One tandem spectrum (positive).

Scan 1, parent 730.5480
79.0545:15[C6H7+] 81.0701:33[C6H9+] 85.1013:7[C6H13+] 93.0700:26[C7H9+] 95.0856:38[C7H11+] 107.0856:16[C8H11+] 109.1013:27[C8H13+] 112.9999:7 121.1013:22[C9H13+] 134.9818:34 169.0258:21 573.4893:100[C37H65O4+] 601.5186:61[C39H69O4+] 618.4576:27[C33H64NO9+]
Call: Tentative composition C40H76NO10+. The call may need more than this one scan. Estimated probability 0.58. Elutes at 7.1 min.
Chance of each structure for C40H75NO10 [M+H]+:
- 0.24 CCCCCCC=CCCCCCCCCCC(O)C(COC1OC(C(=O)O)C(O)C(O)C1O)NC(=O)C(O)CCCCCCCCCCCC
- 0.76 other

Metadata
Organism or sample type: Cucumis melo
MS platform: Q Exactive
Study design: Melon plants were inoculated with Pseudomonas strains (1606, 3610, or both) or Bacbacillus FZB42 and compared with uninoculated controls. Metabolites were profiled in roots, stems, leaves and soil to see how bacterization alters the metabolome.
Treatment: Pseudomonas 3610
Material: leaf 4
Title: bacterized plants
Keywords: Bacterized plants
